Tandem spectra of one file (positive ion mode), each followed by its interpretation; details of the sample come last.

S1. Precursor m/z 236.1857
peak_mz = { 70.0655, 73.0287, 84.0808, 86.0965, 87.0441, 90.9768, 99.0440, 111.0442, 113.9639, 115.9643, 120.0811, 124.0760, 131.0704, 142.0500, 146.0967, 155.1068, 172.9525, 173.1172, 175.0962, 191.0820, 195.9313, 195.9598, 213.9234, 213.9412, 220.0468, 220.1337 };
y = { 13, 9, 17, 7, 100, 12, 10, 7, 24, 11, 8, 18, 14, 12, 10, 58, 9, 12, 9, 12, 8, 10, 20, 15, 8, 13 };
annotation = ["", "C3H5O2+", "", "", "C4H7O2+", "", "C5H7O2+", "C6H7O2+", "", "", "", "", "", "", "", "C9H15O2+ (loss of C2H11NO2)", "", "C9H17O3+ (loss of C2H9NO)", "", "", "", "", "", "", "", ""]
Interpretation: Likely formula C11H22O4 ([M+NH4]+, ion C11H26NO4+). Estimated probability 0.84. Observed at 81 s.

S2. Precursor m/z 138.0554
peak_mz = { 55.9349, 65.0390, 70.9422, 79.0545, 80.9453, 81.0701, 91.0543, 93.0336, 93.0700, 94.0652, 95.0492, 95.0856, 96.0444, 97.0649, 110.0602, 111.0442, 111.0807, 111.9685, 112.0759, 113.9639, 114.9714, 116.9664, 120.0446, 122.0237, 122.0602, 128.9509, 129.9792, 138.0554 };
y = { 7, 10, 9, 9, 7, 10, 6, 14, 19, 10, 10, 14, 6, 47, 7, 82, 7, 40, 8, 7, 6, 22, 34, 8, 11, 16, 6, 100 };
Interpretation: Best ion formula, uncertain: C7H8NO2+. Observed at 80 s.

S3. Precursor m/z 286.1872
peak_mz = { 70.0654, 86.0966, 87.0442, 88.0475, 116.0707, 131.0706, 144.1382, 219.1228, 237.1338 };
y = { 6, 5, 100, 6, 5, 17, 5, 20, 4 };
annotation = ["", "", "C4H7O2+", "", "", "C6H11O3+", "", "C10H19O5+ (loss of CH9NO2)", "C10H21O6+ (loss of CH7NO)"]
Interpretation: Best ion formula, uncertain: C11H28NO7+. Estimated probability 0.71. Observed at 83 s.
Structure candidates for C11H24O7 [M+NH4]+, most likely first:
  COC(O)COCCOCCOCCOCCO 14%
  none of these 86%

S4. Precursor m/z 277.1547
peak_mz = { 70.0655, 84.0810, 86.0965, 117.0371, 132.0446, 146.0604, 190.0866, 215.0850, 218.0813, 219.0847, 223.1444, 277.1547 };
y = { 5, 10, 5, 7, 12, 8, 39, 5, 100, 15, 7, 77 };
annotation = ["C4H8N+", "C5H10N+", "C5H12N+", "", "C8H6NO+", "C9H8NO+", "C11H12NO2+ (loss of C4H9NO)", "", "C12H12NO3+ (loss of C3H9N)", "", "C12H19N2O2+ (loss of C3H2O)", "C15H21N2O3+ (precursor)"]
Interpretation: Best ion formula, uncertain: C15H21N2O3+. Estimated probability 0.81. Observed at 88 s.
Structure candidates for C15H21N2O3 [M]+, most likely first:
  C[N+](C)(C)CCOC(=O)CC1C(=O)Nc2ccccc21 (in silico) 13%
  none of these 87%

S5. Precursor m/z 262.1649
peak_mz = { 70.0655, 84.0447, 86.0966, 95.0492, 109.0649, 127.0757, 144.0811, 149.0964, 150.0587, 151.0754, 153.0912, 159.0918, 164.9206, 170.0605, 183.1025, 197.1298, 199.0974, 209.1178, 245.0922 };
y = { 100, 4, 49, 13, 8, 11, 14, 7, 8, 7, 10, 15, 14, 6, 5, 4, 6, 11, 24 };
annotation = ["", "", "", "C6H7O+", "C7H9O+", "C7H11O2+", "", "C10H13O+", "", "C9H11O2+", "C9H13O2+", "", "", "", "C10H15O3+ (loss of C2H9NO2)", "", "C10H15O4+ (loss of C2H9NO)", "C12H17O3+ (loss of 2 H2O + NH3)", ""]
Interpretation: Composition C12H24NO5+; not identified further. This scan alone may not settle the call. Estimated probability 0.98. Observed at 84 s.

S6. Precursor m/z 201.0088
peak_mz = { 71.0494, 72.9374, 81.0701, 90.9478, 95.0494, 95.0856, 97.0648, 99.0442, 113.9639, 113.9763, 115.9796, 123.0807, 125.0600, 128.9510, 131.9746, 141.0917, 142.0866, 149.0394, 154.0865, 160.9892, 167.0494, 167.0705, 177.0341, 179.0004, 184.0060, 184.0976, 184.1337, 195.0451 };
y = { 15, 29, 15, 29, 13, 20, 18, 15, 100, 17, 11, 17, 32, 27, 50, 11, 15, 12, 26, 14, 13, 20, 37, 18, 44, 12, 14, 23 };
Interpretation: Probably not a sample metabolite as such: iron adduct ion, FeC7H10N2Na+. Estimated probability 0.91. Observed at 75 s.

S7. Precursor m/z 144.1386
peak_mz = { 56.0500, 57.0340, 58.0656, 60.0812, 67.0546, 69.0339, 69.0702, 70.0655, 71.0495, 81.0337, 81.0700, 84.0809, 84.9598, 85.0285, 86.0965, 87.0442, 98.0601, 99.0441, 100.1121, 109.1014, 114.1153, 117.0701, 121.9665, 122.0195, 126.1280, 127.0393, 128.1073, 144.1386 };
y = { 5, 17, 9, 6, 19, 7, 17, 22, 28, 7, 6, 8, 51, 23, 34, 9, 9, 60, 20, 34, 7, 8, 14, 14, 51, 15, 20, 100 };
annotation = ["C3H6N+ (loss of C5H12O)", "C3H5O+ (loss of C5H13N)", "C3H8N+ (loss of C5H10O)", "C3H10N+ (loss of C5H8O)", "C5H7+ (loss of C3H11NO)", "C4H5O+ (loss of C4H13N)", "C5H9+ (loss of C3H9NO)", "C4H8N+ (loss of C4H10O)", "C4H7O+ (loss of C4H11N)", "", "C6H9+ (loss of C2H9NO)", "C5H10N+ (loss of C3H8O)", "", "", "C5H12N+ (loss of C3H6O)", "", "", "", "C6H14N+ (loss of C2H4O)", "C8H13+ (loss of H2O + NH3)", "", "", "", "", "C8H16N+ (loss of H2O)", "", "C7H14NO+ (loss of CH4)", "C8H18NO+ (precursor)"]
Interpretation: Likely formula C8H17NO ([M+H]+, ion C8H18NO+). Estimated probability 0.79. Observed at 85 s.

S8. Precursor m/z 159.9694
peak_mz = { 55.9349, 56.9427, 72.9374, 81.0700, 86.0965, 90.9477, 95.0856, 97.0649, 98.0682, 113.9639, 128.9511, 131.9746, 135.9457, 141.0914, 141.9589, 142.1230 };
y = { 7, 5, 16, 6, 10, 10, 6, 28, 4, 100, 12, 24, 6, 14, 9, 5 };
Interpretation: Likely inorganic or metal-containing ion. Estimated probability 0.80. Observed at 77 s.

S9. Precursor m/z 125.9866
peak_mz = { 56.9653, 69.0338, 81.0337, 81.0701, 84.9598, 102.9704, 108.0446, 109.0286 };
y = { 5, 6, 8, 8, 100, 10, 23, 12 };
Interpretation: Probably not a sample metabolite as such: calcium adduct ion, CaC3H4NO2+. Estimated probability 0.65. Observed at 84 s.

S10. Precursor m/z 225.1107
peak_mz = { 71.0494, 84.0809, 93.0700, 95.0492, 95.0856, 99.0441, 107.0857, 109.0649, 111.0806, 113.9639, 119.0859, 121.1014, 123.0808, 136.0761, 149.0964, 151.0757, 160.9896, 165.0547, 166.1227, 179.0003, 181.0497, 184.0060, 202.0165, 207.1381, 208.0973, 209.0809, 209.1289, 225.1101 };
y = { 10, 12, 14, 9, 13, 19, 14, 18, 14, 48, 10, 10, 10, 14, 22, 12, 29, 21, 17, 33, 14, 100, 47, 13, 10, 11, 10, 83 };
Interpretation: Fragments with one fitting formula: 151.0757 C9H11O2+, 149.0964 C10H13O+, 123.0808 C8H11O+, 121.1014 C9H13+, 119.0859 C9H11+, 111.0806 C7H11O+, 109.0649 C7H9O+, 107.0857 C8H11+, 99.0441 C5H7O2+, 95.0856 C7H11+, 95.0492 C6H7O+, 93.0700 C7H9+, 84.0809 C5H10N+, 71.0494 C4H7O+. No confident formula. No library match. Observed at 75 s.

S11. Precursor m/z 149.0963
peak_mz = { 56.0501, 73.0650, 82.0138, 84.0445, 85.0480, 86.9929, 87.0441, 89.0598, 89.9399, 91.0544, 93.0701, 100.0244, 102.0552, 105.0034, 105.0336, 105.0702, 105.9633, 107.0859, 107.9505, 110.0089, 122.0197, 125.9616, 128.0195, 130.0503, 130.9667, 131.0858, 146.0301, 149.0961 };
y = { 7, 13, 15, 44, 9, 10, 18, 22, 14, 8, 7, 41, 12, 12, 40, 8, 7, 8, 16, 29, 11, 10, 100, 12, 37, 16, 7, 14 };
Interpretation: Composition C10H13O+; not identified further. Much of the strong signal is not assigned to this ion. Observed at 86 s.

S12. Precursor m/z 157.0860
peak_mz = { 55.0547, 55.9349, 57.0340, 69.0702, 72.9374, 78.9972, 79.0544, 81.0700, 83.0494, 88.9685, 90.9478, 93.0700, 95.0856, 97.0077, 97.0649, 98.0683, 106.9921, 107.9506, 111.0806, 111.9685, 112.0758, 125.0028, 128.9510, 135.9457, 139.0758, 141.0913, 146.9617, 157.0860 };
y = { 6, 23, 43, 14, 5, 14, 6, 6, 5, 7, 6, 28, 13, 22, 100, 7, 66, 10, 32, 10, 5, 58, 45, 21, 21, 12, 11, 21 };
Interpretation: Likely formula C8H12O3 ([M+H]+, ion C8H13O3+). Observed at 76 s.

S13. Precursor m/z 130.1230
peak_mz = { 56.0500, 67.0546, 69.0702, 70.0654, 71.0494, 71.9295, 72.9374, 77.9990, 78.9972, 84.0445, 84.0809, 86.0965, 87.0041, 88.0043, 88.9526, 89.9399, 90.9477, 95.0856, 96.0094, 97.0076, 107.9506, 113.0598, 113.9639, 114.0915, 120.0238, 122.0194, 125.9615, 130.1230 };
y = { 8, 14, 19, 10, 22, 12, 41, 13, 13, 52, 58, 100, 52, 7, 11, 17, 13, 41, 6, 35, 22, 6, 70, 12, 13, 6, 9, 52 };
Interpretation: Best ion formula, uncertain: C7H16NO+. Observed at 74 s.

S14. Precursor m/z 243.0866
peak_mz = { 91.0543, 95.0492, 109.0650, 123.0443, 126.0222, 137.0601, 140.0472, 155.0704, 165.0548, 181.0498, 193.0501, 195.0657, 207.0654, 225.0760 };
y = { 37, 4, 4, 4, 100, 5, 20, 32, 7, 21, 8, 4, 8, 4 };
annotation = ["C7H7+", "C6H7O+", "C7H9O+", "C7H7O2+", "", "C8H9O2+", "C7H8O3+•", "C8H11O3+ (loss of C3H4O3)", "C9H9O3+ (loss of C2H6O3)", "C9H9O4+ (loss of C2H6O2)", "C10H9O4+ (loss of CH6O2)", "C10H11O4+ (loss of CH4O2)", "C11H11O4+ (loss of 2 H2O)", "C11H13O5+ (loss of H2O)"]
Interpretation: Composition C11H15O6+; not identified further. Class: Organooxygen compounds. Estimated probability 1.00. Observed at 80 s.

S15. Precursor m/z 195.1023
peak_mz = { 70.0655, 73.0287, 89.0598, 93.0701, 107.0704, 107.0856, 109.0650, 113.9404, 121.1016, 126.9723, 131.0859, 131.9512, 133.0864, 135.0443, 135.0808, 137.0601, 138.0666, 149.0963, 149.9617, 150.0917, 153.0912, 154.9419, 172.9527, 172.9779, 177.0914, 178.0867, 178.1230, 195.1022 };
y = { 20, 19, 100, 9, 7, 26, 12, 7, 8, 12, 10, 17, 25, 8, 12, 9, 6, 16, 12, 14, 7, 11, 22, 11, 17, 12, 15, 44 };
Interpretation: Losses from the precursor: H2O to 177.0914, CH2O2 to 149.0963, C2H4O2 to 135.0808. Fragments with one fitting formula: 150.0917 C9H12NO+, 149.0963 C10H13O+, 138.0666 C6H8N3O+, 137.0601 C8H9O2+, 135.0808 C9H11O+, 131.0859 C10H11+, 121.1016 C9H13+, 109.0650 C7H9O+, 107.0856 C8H11+, 93.0701 C7H9+, 89.0598 C4H9O2+, 73.0287 C3H5O2+, 70.0655 C4H8N+. Commonly read as 89.0598 (polyethylene glycol unit), 70.0655 (proline immonium), though other structures fit. No confident formula. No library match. Observed at 82 s.

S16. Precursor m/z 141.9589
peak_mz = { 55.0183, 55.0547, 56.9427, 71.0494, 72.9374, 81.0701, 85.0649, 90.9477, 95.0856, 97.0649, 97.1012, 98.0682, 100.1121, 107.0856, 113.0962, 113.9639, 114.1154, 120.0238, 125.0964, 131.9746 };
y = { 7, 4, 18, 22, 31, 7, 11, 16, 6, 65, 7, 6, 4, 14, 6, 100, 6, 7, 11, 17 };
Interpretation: Probably not a sample metabolite as such: iron adduct ion, FeC3H4NO2+. Estimated probability 0.97. Observed at 75 s.

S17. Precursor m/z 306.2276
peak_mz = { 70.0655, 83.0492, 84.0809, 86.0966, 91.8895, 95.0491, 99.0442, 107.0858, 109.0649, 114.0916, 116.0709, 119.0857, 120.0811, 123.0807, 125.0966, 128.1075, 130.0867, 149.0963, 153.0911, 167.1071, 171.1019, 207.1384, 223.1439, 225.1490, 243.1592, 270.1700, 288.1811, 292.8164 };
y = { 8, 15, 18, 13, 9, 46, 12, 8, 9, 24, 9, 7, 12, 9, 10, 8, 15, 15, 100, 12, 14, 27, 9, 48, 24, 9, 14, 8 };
annotation = ["", "C5H7O+", "", "", "", "C6H7O+", "C5H7O2+", "C8H11+", "C7H9O+", "", "", "C9H11+", "", "C8H11O+", "C8H13O+", "", "", "C10H13O+", "C9H13O2+", "C10H15O2+", "", "C13H19O2+ (loss of C2H13NO3)", "", "C13H21O3+ (loss of C2H11NO2)", "C13H23O4+ (loss of C2H9NO)", "", "", ""]
Interpretation: Best ion formula, uncertain: C15H32NO5+. Estimated probability 0.56. Observed at 87 s.

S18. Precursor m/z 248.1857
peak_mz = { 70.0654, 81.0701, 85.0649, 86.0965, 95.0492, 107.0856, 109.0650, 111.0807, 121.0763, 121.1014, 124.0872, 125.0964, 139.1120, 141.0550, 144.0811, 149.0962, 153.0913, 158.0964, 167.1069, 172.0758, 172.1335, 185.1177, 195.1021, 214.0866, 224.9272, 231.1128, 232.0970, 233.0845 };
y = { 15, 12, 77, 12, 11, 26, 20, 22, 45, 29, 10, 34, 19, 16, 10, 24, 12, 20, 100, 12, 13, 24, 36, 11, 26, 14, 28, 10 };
annotation = ["", "C6H9+", "C5H9O+", "", "C6H7O+", "C8H11+", "C7H9O+", "C7H11O+", "", "C9H13+", "", "C8H13O+", "C9H15O+", "", "", "C10H13O+ (loss of C2H13NO3)", "C9H13O2+ (loss of C3H13NO2)", "", "C10H15O2+ (loss of C2H11NO2)", "", "C9H18NO2+ (loss of C3H8O2)", "C10H17O3+ (loss of C2H9NO)", "", "", "", "", "", ""]
Interpretation: Likely formula C12H22O4 ([M+NH4]+, ion C12H26NO4+). Estimated probability 0.90. Observed at 82 s.

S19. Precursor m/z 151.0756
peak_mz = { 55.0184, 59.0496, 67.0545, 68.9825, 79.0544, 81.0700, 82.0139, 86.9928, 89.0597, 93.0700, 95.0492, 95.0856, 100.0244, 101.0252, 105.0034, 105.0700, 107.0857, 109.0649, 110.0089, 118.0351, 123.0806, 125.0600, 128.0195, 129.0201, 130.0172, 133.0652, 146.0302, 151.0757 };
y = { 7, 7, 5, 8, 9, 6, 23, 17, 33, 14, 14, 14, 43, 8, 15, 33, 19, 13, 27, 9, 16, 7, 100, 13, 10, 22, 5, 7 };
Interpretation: Likely formula C9H10O2 ([M+H]+, ion C9H11O2+). Much of the strong signal is not assigned to this ion. Observed at 76 s.

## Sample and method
Sample origin: Homo sapiens
MS platform: Q Exactive
Study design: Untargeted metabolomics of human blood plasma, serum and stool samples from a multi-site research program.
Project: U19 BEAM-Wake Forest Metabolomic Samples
